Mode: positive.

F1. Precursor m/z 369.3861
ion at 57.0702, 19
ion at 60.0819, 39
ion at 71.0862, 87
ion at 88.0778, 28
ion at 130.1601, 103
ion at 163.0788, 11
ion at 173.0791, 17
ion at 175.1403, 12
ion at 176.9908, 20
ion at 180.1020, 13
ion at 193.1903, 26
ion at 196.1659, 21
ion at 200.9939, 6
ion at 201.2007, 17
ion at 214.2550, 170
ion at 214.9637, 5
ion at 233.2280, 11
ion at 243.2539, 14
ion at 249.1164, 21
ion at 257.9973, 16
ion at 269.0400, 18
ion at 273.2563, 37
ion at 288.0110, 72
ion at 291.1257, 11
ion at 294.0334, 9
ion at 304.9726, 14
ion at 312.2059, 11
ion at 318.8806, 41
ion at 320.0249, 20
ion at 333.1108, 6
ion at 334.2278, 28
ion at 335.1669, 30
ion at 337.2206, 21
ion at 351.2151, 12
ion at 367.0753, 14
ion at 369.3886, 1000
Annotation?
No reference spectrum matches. No confident formula. Elutes at 15.6 min.

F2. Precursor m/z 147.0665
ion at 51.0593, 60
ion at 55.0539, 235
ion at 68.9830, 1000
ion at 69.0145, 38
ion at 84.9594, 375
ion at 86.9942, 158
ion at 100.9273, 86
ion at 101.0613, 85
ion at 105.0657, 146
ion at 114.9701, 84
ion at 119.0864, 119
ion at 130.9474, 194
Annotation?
Ion formula C6H11O4+; adduct and structure open. A better scan would help confirm this. Some main peaks are unassigned, so the spectrum may be mixed. Elutes at 15.6 min.

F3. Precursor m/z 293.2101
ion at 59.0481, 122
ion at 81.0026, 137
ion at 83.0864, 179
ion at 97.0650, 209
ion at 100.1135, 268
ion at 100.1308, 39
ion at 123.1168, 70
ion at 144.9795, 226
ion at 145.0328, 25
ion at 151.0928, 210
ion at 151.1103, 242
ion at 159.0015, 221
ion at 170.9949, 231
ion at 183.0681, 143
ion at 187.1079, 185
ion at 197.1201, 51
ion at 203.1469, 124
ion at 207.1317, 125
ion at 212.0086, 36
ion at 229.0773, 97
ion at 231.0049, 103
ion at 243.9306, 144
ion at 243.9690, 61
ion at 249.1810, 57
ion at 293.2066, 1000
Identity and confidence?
Ion formula C16H30NaO3+; adduct and structure open. This ion alone may not settle the call. Elutes at 15.6 min.

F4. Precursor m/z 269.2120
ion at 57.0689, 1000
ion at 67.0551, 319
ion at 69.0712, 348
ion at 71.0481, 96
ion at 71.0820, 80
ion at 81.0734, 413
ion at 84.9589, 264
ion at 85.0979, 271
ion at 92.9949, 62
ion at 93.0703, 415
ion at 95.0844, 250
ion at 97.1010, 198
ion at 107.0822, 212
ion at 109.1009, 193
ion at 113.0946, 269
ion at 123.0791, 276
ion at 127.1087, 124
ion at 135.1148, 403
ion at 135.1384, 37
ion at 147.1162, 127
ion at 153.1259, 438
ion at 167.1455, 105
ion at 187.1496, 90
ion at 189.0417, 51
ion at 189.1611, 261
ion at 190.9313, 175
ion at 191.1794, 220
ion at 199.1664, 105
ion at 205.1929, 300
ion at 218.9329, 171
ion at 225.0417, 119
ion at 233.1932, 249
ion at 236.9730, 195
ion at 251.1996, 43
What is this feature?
Ion formula C16H29O3+; adduct and structure open. A better scan would help confirm this. Elutes at 15.6 min.

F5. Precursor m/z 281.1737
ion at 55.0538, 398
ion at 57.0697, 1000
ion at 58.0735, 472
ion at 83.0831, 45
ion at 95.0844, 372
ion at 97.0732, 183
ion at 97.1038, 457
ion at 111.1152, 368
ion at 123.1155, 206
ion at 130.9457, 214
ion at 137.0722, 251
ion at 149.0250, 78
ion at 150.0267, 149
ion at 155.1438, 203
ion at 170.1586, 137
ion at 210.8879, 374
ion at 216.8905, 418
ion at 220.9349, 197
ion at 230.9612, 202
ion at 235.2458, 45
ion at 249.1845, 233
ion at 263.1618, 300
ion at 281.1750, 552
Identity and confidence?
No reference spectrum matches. No confident formula. Mass differences fit H2O to 263.1618. Elutes at 15.6 min.

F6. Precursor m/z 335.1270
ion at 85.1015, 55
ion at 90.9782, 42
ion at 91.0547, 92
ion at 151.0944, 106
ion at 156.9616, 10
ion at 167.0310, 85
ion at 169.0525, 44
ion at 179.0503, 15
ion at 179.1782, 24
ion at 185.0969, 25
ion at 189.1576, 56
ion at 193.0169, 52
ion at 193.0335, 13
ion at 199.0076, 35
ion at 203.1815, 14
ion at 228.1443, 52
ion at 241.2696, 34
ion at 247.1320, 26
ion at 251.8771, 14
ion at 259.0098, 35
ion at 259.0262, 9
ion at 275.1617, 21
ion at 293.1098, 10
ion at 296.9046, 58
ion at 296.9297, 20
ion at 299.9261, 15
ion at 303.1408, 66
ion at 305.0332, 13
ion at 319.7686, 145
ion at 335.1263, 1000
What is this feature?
Best ion formula, uncertain: C19H20NaO4+. Elutes at 15.6 min.

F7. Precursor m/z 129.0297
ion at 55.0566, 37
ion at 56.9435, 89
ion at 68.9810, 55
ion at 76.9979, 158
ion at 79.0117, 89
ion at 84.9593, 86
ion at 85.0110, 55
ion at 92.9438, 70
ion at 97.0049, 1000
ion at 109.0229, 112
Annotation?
Best ion formula, uncertain: C4H5N2O3+. A better scan would help confirm this. Some main peaks are unassigned, so the spectrum may be mixed. Elutes at 15.7 min.

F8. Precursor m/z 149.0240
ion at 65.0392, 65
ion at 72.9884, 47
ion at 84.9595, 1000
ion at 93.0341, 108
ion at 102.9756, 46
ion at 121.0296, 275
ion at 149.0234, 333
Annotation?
Best ion formula, uncertain: C8H5O3+. Possibly formed in the source. Some main peaks are unassigned, so the spectrum may be mixed. Elutes at 15.7 min.

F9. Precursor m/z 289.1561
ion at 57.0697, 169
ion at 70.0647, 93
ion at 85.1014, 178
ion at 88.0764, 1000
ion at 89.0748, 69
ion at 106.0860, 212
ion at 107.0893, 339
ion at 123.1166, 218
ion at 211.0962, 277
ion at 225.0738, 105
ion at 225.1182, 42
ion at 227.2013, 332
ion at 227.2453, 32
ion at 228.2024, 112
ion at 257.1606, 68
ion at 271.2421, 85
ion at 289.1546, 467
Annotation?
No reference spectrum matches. No confident formula. Elutes at 15.7 min.

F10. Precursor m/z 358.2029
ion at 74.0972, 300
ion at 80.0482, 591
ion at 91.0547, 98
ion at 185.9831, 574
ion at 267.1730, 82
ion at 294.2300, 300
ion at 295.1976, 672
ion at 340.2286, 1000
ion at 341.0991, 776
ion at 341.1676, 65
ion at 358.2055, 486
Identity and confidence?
Best ion formula, uncertain: C21H28NO4+. A better scan would help confirm this. Some main peaks are unassigned, so the spectrum may be mixed. Elutes at 15.7 min.

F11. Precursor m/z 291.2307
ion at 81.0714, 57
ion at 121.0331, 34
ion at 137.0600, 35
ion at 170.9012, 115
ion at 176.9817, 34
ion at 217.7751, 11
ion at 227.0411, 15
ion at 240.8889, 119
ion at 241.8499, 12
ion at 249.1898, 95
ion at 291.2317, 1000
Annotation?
Ion formula C17H32NaO2+; adduct and structure open. This ion alone may not settle the call. Elutes at 15.7 min.

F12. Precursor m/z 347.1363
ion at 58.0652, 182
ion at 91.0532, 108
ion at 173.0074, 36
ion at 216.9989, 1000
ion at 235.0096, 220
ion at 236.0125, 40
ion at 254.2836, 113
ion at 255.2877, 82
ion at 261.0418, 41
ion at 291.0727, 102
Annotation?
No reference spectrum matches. No confident formula. Mass differences fit C4H8 to 291.0727. Elutes at 15.8 min.

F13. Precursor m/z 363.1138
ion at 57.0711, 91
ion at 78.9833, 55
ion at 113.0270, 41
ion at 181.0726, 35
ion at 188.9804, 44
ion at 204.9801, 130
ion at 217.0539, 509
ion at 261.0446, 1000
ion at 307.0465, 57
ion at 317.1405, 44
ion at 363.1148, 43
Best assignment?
Best ion formula, uncertain: C18H20ClN2O4+. A better scan would help confirm this. Elutes at 15.8 min.

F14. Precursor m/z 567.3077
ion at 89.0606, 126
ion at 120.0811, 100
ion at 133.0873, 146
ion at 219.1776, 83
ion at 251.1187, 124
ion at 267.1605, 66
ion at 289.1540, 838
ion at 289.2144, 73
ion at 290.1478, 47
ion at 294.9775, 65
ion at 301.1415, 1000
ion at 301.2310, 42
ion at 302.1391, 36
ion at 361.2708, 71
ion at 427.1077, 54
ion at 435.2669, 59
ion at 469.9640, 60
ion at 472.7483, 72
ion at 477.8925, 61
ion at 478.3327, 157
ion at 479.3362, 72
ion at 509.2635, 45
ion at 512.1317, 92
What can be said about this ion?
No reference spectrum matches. No confident formula. Elutes at 15.8 min.

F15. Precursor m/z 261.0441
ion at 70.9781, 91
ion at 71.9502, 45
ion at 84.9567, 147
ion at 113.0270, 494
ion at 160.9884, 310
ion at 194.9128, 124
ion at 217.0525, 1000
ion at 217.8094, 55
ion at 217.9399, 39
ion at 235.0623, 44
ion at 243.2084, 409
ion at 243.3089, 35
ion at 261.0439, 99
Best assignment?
Probably not a sample metabolite as such: calcium adduct ion, CaC12H13O4+. A better scan would help confirm this. (p = 0.77). Elutes at 15.8 min.

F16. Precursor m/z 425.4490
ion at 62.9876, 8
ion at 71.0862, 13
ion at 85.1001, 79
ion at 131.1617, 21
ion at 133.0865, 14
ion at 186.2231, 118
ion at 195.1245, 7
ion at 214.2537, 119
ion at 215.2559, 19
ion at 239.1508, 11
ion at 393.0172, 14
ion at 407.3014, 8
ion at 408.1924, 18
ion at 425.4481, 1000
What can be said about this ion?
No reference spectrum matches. No confident formula. Elutes at 15.9 min.

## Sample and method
Sample origin: Mus musculus
Acquired on: 6545 Q-TOF LC/MS
This injection: extract: chloroform-methanol-water (1:3:1); treatment: IL-4 engineered extracellular vesicles; material: bronchoalveolar lavage fluid; latitude and longitude as deposited: 40.00 N, 83.02 W; health: ARDS (acute respiratory distress syndrome)
Study: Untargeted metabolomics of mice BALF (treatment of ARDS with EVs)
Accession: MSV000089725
